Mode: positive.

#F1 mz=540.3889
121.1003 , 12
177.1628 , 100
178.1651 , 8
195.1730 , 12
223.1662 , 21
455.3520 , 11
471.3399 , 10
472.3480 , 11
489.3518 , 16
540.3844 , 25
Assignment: C30H54NO7+; most likely C30H50O7 as [M+NH4]+. No structure assigned. This scan alone may not settle the call. Confidence 0.91. Eluted at 4.4 min.

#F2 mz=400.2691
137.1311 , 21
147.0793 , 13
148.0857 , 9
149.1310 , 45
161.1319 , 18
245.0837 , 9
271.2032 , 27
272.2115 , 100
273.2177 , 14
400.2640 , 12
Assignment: Tentative composition C21H38NO6+. Another ion of the same compound would help confirm this. Confidence 0.82. Eluted at 4.4 min.

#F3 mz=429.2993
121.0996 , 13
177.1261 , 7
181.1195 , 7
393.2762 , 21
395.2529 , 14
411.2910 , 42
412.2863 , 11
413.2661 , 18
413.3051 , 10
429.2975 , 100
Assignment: Tentative composition C27H41O4+. Confidence 0.89. Eluted at 4.4 min.

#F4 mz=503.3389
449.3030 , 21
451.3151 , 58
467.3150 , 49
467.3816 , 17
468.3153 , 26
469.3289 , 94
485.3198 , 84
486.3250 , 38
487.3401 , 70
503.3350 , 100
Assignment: Tentative composition C30H47O6+. Eluted at 4.4 min.

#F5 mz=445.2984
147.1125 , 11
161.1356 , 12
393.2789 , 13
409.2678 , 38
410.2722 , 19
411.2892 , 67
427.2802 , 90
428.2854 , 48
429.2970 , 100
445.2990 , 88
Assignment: Tentative composition C27H41O5+. This scan alone may not settle the call. Eluted at 4.4 min.

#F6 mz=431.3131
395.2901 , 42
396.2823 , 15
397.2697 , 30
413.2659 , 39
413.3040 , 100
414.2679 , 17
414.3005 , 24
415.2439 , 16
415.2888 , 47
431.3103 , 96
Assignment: Ion formula C27H43O4+; adduct and structure open. This scan alone may not settle the call. Confidence 0.98. Eluted at 4.4 min.

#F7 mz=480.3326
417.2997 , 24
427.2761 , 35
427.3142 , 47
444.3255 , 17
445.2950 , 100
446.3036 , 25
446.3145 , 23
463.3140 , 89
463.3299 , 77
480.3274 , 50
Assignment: Tentative composition C27H46NO6+. This scan alone may not settle the call. Eluted at 4.4 min.

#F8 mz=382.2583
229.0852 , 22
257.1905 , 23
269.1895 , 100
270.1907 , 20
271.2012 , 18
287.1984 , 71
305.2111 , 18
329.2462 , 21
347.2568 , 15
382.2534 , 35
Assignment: C21H36NO5+; most likely C21H32O5 as [M+NH4]+. No structure assigned. Confidence 0.78. Eluted at 4.4 min.

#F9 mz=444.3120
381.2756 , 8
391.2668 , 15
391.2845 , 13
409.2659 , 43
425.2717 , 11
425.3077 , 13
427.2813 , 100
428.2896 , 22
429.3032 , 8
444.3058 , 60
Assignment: Tentative composition C27H42NO4+. Confidence 0.73. Eluted at 4.4 min.

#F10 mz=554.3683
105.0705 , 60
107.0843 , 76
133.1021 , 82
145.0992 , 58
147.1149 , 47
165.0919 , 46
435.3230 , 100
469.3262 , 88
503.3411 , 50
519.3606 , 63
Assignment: Ion formula C30H52NO8+; adduct and structure open. This scan alone may not settle the call. Confidence 0.97. Eluted at 4.5 min.

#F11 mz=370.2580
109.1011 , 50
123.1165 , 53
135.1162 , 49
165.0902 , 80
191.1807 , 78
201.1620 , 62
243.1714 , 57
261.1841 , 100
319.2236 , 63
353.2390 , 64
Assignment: Tentative composition C20H36NO5+. Confidence 0.71. Eluted at 4.5 min.

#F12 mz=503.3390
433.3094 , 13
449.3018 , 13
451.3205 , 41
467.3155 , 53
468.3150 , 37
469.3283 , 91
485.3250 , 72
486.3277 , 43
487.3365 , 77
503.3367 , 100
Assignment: Tentative composition C30H47O6+. Eluted at 4.5 min.

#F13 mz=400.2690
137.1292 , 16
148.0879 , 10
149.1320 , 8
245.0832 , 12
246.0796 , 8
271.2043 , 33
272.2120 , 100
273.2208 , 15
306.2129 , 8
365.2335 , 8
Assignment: Tentative composition C21H38NO6+. Another ion of the same compound would help confirm this. Confidence 0.87. Eluted at 4.5 min.

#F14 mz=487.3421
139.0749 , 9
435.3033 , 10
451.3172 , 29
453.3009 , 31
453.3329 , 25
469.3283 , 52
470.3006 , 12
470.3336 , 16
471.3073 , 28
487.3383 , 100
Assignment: Tentative composition C30H47O5+. Confidence 0.74. Eluted at 4.5 min.

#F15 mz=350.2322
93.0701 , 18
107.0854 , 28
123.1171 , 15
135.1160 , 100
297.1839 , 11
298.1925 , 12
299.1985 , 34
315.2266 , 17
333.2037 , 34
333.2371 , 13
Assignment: Tentative composition C20H32NO4+. Confidence 0.79. Eluted at 4.5 min.

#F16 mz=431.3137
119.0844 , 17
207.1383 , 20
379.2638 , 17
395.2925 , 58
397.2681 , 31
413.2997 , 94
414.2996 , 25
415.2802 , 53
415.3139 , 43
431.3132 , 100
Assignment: Tentative composition C27H43O4+. Confidence 0.54. Eluted at 4.6 min.

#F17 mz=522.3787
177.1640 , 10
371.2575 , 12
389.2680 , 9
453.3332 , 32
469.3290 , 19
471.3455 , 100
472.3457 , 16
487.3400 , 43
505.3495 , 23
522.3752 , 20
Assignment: C30H52NO6+; most likely C30H48O6 as [M+NH4]+. No structure assigned. Eluted at 4.6 min.

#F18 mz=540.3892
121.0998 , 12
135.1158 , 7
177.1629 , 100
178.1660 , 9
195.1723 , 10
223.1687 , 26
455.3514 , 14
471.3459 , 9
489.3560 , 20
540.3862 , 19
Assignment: C30H54NO7+; most likely C30H50O7 as [M+NH4]+. No structure assigned. This scan alone may not settle the call. Confidence 0.82. Eluted at 4.6 min.

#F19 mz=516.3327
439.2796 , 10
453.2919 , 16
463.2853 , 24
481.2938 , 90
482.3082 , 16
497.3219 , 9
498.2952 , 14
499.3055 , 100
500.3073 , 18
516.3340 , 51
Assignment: Tentative composition C30H46NO6+. Confidence 0.68. Eluted at 4.6 min.

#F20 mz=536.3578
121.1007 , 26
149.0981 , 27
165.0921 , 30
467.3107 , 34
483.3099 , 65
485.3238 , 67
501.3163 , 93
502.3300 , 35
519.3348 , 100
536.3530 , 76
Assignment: Tentative composition C30H50NO7+. Confidence 0.57. Eluted at 4.6 min.

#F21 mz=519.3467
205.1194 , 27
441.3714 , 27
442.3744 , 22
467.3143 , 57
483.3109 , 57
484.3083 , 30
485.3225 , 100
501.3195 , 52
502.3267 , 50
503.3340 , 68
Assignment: Mass differences fit H2O + NH3 to 484.3083. Eluted at 4.7 min.

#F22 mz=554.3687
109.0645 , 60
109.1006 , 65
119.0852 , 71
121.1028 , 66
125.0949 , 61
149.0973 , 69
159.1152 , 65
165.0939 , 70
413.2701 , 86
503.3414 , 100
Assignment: C30H52NO8+; most likely C30H48O8 as [M+NH4]+. No structure assigned. This scan alone may not settle the call. Confidence 0.92. Eluted at 4.7 min.
Structure candidates for C30H48O8 [M+NH4]+, most likely first: Pladienolide B, CCC(O)C(C)C1OC1CC(C)C=CC=C(C)C1OC(=O)CC(O)CCC(C)(O)C(OC(C)=O)C=CC1C (0.15); other (0.85)

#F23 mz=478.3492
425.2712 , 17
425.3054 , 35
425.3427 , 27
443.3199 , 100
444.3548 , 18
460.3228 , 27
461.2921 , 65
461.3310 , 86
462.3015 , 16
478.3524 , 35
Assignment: Tentative composition C28H48NO5+. Eluted at 4.7 min.

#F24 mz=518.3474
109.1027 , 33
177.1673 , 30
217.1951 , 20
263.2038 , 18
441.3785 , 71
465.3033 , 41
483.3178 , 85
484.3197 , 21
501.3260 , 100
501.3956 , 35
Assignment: Tentative composition C30H48NO6+. Eluted at 4.7 min.

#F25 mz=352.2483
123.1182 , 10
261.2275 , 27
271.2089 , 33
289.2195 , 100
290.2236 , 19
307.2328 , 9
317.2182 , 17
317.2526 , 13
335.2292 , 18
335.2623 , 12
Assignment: Ion formula C20H34NO4+; adduct and structure open. Some main peaks are unassigned, so the spectrum may be mixed. Eluted at 4.8 min.

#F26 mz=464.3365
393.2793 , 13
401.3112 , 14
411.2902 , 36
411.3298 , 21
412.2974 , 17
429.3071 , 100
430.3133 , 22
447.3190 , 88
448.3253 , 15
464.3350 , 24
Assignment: Tentative composition C27H46NO5+. This scan alone may not settle the call. Some main peaks are unassigned, so the spectrum may be mixed. Eluted at 4.8 min.

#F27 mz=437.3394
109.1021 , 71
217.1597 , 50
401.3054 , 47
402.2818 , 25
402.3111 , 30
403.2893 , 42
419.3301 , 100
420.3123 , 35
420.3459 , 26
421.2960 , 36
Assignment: Candidate ion formulas, none certain: C22H49N2O4S+ (score 0.27, explains 61%). Mass differences fit NH3 to 420.3123, H2O to 419.3301. By mass alone: 109.1021 C8H13+. Eluted at 4.8 min.

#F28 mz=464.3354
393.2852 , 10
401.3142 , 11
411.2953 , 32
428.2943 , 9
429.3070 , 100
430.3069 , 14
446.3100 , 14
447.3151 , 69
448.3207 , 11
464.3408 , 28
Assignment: Tentative composition C27H46NO5+. This scan alone may not settle the call. Eluted at 4.8 min.

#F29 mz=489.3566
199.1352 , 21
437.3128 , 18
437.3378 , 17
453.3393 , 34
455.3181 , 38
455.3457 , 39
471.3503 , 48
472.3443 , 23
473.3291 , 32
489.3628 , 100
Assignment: Ion formula C30H49O5+; adduct and structure open. This scan alone may not settle the call. Confidence 0.98. Eluted at 4.8 min.

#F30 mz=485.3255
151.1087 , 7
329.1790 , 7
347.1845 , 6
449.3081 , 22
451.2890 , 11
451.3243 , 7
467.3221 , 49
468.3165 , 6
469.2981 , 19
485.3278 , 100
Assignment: Tentative composition C30H45O5+. Eluted at 4.8 min.

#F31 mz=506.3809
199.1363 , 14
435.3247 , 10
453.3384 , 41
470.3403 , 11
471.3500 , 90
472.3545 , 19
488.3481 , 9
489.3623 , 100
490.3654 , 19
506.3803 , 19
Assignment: Tentative composition C30H52NO5+. This scan alone may not settle the call. Confidence 0.70. Eluted at 4.8 min.

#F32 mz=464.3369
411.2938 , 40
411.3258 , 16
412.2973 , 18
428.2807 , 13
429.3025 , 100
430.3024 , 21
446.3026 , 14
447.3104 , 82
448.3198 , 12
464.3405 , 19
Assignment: Tentative composition C27H46NO5+. Confidence 0.80. Eluted at 4.9 min.

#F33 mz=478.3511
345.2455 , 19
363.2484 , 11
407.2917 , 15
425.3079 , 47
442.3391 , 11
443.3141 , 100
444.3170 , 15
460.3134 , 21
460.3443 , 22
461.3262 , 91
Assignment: Tentative composition C28H48NO5+. Confidence 0.67. Eluted at 4.9 min.

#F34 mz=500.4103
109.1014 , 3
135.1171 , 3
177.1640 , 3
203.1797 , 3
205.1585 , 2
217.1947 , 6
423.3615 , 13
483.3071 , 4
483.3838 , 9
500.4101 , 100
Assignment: C32H54NO3+; most likely C32H50O3 as [M+NH4]+. No structure assigned. Likely class: Prenol lipids. Confidence 0.81. Eluted at 4.9 min.

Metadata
Sample origin: Euphorbia platyclada
Mass spectrometer: Maxis II q-TOF
Study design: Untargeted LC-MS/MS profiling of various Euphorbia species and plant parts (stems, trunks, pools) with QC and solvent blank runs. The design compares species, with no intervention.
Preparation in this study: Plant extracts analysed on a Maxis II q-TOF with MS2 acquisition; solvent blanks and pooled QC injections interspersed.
Dataset: Various plant parts
Accession: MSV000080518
